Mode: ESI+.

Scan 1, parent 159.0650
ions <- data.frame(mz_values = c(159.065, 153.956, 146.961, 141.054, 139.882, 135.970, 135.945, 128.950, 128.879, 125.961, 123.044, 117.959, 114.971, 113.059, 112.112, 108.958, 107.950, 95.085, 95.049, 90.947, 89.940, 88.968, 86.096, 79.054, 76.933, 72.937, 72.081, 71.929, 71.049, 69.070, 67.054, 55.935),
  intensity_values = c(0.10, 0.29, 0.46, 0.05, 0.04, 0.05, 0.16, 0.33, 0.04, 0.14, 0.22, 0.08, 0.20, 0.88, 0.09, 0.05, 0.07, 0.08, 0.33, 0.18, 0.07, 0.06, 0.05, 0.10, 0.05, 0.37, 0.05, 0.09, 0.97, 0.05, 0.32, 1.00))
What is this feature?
Likely formula C7H10O4 ([M+H]+, ion C7H11O4+). Some main peaks are unassigned, so the spectrum may be mixed. Retention 247 s.

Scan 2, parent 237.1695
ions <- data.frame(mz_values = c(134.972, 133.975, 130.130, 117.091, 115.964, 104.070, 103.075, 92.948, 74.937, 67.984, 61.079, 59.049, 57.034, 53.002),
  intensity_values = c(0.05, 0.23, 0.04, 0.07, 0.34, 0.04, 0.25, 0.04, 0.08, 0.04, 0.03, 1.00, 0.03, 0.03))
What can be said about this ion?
Likely formula C11H24O5 ([M+H]+, ion C11H25O5+). Likely class: Organooxygen compounds. This scan alone may not settle the call. (p = 0.90). Retention 248 s.
Assigned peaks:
117.091 C6H13O2+
103.075 C5H11O2+
59.049 C3H7O+

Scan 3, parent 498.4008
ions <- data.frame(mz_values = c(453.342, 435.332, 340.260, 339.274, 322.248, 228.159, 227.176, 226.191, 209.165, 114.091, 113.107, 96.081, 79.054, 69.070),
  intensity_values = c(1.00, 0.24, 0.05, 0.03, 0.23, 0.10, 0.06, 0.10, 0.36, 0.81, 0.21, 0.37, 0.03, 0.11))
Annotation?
Neutral losses: C2H7N to 453.342. Low-mass fragments fit 114.091 C6H12NO+, 113.107 C6H13N2+, 96.081 C6H10N+, 69.070 C5H9+. Formula candidates: C26H52N5O4+ 0.40. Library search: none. Retention 248 s.

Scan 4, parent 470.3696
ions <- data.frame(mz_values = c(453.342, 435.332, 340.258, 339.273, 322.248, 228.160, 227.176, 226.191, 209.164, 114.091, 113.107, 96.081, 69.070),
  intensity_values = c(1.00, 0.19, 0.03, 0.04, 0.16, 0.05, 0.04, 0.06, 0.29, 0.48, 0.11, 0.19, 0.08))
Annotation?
[M+NH4]+ of C24H44N4O4; best candidate, uncertain: O=C1CCCCCNC(=O)CCCCCNC(=O)CCCCCNC(=O)CCCCCN1. Likely class: Lactams. (p = 0.62). Retention 248 s.
Chance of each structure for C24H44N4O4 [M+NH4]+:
O=C1CCCCCNC(=O)CCCCCNC(=O)CCCCCNC(=O)CCCCCN1 62%
none of these 38%
Assigned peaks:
453.342 C24H45N4O4+ (NH3 lost)
435.332 C24H43N4O3+ (H2O + NH3 lost)
322.248 C18H32N3O2+
228.160 C12H22NO3+
226.191 C12H24N3O+
209.164 C12H21N2O+
114.091 C6H12NO+
113.107 C6H13N2+
96.081 C6H10N+
69.070 C5H9+

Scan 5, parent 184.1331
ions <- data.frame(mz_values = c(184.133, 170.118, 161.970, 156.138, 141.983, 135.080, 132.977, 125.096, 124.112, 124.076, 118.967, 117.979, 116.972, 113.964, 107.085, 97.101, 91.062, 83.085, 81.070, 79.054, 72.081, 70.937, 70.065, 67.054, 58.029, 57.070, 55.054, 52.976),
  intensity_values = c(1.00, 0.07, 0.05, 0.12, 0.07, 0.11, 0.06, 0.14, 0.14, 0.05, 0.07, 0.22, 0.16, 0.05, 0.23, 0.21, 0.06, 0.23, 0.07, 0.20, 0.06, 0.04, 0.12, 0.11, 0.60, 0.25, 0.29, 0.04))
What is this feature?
[M+H-H2O]+ of C10H19NO3, probably 9-(methylamino)-9-oxononanoic acid, CNC(=O)CCCCCCCC(=O)O. (p = 0.72). Retention 249 s.
Chance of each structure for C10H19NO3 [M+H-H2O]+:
9-(methylamino)-9-oxononanoic acid, CNC(=O)CCCCCCCC(=O)O 72%
none of these 28%
Assigned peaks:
184.133 C10H18NO2+ precursor
170.118 C9H16NO2+ (CH2 lost)
156.138 C9H18NO+ (CO lost)
135.080 C9H11O+ (CH7NO lost)
125.096 C8H13O+ (C2H5NO lost)
124.112 C8H14N+ (C2H4O2 lost)
124.076 C7H10NO+ (C3H8O lost)
107.085 C8H11+ (C2H7NO2 lost)
97.101 C7H13+ (C3H5NO2 lost)
83.085 C6H11+
81.070 C6H9+
79.054 C6H7+
72.081 C4H10N+
70.065 C4H8N+
67.054 C5H7+
58.029 C2H4NO+
57.070 C4H9+
55.054 C4H7+

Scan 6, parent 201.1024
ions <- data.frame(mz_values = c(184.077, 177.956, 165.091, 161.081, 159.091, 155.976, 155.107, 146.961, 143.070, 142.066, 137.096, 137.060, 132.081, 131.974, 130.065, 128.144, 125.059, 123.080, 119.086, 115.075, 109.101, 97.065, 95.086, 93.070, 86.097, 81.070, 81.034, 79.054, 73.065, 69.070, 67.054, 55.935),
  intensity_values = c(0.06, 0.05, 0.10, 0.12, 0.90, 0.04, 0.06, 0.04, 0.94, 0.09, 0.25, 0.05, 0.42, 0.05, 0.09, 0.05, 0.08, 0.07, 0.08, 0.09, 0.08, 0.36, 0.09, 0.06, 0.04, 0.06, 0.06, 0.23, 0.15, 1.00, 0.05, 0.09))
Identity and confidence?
Ion formula C12H13N2O+; adduct and structure open. This scan alone may not settle the call. (p = 0.95). Retention 256 s.
Assigned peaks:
159.091 C10H11N2+ (C2H2O lost)
142.066 C10H8N+ (C2H5NO lost)
132.081 C9H10N+ (C3H3NO lost)
130.065 C9H8N+ (C3H5NO lost)
123.080 C8H11O+ (C4H2N2 lost)
119.086 C9H11+ (C3H2N2O lost)
97.065 C6H9O+
93.070 C7H9+
81.070 C6H9+
81.034 C5H5O+
79.054 C6H7+
73.065 C4H9O+
69.070 C5H9+
67.054 C5H7+

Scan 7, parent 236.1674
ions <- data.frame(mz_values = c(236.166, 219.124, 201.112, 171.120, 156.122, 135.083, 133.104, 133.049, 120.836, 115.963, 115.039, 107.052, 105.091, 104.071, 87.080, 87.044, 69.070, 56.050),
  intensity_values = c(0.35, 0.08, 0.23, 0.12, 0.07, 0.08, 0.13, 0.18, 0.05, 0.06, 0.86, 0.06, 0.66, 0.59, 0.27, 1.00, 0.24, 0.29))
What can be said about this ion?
Low-mass fragments fit 105.091 C5H13O2+, 104.071 C4H10NO2+, 87.080 C5H11O+. No confident formula. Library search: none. Retention 260 s.

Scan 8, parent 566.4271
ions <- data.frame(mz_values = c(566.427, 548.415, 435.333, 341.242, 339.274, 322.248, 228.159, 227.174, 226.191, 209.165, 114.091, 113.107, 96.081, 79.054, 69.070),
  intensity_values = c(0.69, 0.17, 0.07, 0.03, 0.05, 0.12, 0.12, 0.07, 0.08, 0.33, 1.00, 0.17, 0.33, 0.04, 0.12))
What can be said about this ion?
Tentative composition C30H56N5O5+. Likely class: Lactams. (p = 0.59). Retention 260 s.
Chance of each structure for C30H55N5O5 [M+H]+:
O=C1CCCCCNC(=O)CCCCCNC(=O)CCCCCNC(=O)CCCCCNC(=O)CCCCCN1 48%
none of these 52%
Assigned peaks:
566.427 C30H56N5O5+ precursor
548.415 C30H54N5O4+ (H2O lost)
435.333 C24H43N4O3+
339.274 C18H35N4O2+
322.248 C18H32N3O2+
228.159 C12H22NO3+
227.174 C12H23N2O2+
226.191 C12H24N3O+
209.165 C12H21N2O+
114.091 C6H12NO+
113.107 C6H13N2+
96.081 C6H10N+
79.054 C6H7+
69.070 C5H9+

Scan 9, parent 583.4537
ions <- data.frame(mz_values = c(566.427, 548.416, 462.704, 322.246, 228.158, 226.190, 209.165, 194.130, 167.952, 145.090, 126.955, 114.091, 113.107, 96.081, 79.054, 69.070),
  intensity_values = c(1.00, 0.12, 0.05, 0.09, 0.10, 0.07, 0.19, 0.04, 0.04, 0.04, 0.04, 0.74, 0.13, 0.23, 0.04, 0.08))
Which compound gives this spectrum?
[M+NH4]+ of C30H55N5O5; best candidate, uncertain: O=C1CCCCCNC(=O)CCCCCNC(=O)CCCCCNC(=O)CCCCCNC(=O)CCCCCN1. (p = 0.67). Retention 261 s.
Chance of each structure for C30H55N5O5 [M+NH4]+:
O=C1CCCCCNC(=O)CCCCCNC(=O)CCCCCNC(=O)CCCCCNC(=O)CCCCCN1 67%
none of these 33%
Assigned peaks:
566.427 C30H56N5O5+ (NH3 lost)
548.416 C30H54N5O4+ (H2O + NH3 lost)
228.158 C12H22NO3+
209.165 C12H21N2O+
114.091 C6H12NO+
113.107 C6H13N2+
96.081 C6H10N+
69.070 C5H9+

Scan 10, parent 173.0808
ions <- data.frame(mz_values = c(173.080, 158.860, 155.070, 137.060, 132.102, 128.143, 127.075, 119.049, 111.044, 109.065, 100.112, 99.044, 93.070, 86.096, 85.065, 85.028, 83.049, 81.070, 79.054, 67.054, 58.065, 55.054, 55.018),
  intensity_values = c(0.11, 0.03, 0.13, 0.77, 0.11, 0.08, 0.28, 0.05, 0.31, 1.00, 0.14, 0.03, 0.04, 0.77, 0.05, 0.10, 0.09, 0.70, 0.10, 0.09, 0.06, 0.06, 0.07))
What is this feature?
Neutral losses: H2O to 155.070, 2 H2O to 137.060, CH2O2 to 127.075, CH2O2 + H2O to 109.065. Low-mass fragments fit 155.070 C8H11O3+, 127.075 C7H11O2+, 111.044 C6H7O2+, 109.065 C7H9O+, 85.028 C4H5O2+, 83.049 C5H7O+, 81.070 C6H9+, 79.054 C6H7+, 67.054 C5H7+, 55.054 C4H7+, 55.018 C3H3O+. No confident formula. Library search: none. Retention 261 s.

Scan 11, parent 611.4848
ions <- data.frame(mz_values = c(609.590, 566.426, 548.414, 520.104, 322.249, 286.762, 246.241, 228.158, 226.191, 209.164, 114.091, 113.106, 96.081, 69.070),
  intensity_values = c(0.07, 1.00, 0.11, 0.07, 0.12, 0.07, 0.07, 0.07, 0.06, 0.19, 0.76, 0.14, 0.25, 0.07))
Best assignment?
Neutral losses: C2H7N to 566.426. Low-mass fragments fit 114.091 C6H12NO+, 96.081 C6H10N+, 69.070 C5H9+. No confident formula. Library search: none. Retention 261 s.

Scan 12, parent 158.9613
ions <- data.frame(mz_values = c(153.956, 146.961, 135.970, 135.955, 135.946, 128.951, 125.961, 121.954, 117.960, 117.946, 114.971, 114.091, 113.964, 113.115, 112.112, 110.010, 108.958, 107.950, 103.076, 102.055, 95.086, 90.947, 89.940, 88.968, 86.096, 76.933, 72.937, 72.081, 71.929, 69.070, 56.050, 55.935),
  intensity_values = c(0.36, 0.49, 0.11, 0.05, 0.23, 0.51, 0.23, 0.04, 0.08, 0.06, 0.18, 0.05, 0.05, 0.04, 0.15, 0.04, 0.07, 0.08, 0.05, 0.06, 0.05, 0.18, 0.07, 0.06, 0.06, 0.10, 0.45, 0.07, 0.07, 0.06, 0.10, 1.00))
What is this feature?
Reads as inorganic or metal-containing ion. (p = 0.80). Retention 263 s.

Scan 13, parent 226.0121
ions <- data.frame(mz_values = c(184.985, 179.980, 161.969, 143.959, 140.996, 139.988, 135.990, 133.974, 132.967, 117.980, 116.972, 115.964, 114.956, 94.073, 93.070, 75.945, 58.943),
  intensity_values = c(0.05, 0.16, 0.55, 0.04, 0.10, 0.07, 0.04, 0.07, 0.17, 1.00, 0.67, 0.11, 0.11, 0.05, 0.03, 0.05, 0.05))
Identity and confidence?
Reads as inorganic or metal-containing ion. (p = 0.80). Retention 266 s.

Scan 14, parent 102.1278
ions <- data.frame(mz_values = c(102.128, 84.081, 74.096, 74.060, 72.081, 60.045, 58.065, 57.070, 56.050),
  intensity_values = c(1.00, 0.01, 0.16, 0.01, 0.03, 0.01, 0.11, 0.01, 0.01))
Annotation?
[M+H]+ of C6H15N, probably Triethylamine, CCN(CC)CC. Likely class: Organonitrogen compounds. (p = 0.77). Retention 266 s.
Chance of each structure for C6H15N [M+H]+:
Triethylamine, CCN(CC)CC 77%
none of these 23%
Assigned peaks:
102.128 C6H16N+ precursor
74.096 C4H12N+ (C2H4 lost)
72.081 C4H10N+ (C2H6 lost)
58.065 C3H8N+ (C3H8 lost)
57.070 C4H9+ (C2H7N lost)

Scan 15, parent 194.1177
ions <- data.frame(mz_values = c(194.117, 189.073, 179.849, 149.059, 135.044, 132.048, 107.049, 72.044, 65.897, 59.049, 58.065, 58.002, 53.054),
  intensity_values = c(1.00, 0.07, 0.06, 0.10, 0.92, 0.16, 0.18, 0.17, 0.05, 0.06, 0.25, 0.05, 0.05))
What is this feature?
[M]+ of C11H16NO2; best candidate, uncertain: (4-carboxyphenyl)methyl-trimethylazanium, C[N+](C)(C)Cc1ccc(C(=O)O)cc1. (p = 0.54). Retention 267 s.
Chance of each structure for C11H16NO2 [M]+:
(4-carboxyphenyl)methyl-trimethylazanium, C[N+](C)(C)Cc1ccc(C(=O)O)cc1 54%
(3-carboxyphenyl)methyl-trimethylazanium, C[N+](C)(C)Cc1cccc(C(=O)O)c1 6%
none of these 40%
Assigned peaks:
194.117 C11H16NO2+ precursor
149.059 C9H9O2+ (C2H7N lost)
135.044 C8H7O2+ (C3H9N lost)
107.049 C7H7O+ (C4H9NO lost)
72.044 C3H6NO+
59.049 C3H7O+
58.065 C3H8N+

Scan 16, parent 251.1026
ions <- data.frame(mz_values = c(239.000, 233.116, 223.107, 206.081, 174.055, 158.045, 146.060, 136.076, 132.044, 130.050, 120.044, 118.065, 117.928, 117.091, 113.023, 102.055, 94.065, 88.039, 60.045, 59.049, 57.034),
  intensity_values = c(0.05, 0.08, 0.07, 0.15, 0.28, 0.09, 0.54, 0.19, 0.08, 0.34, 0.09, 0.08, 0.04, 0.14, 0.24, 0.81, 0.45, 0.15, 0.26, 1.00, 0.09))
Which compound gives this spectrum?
Tentatively methyl 4-(2-aminophenyl)-2-formamido-4-oxobutanoate, COC(=O)C(CC(=O)c1ccccc1N)NC=O or a related isomer (C12H14N2O4, [M+H]+). Likely class: Carboxylic acids and derivatives. (p = 0.51). Retention 267 s.
Chance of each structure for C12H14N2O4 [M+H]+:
methyl 4-(2-aminophenyl)-2-formamido-4-oxobutanoate, COC(=O)C(CC(=O)c1ccccc1N)NC=O 34%
none of these 66%
Assigned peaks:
223.107 C11H15N2O3+ (CO lost)
206.081 C11H12NO3+ (CH3NO lost)
174.055 C10H8NO2+ (C2H7NO2 lost)
158.045 C6H8NO4+ (C6H7N lost)
146.060 C9H8NO+
136.076 C8H10NO+
132.044 C8H6NO+
130.050 C5H8NO3+
120.044 C7H6NO+
118.065 C8H8N+
113.023 C5H5O3+
102.055 C4H8NO2+
94.065 C6H8N+
88.039 C3H6NO2+
60.045 C2H6NO+
59.049 C3H7O+
57.034 C3H5O+

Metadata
Source: Mus musculus
Acquired on: Q Exactive
Material: blood serum
Extract: 70% methanol
Genotype: Baat knockout
Title: BAAT knockout mouse metabolome
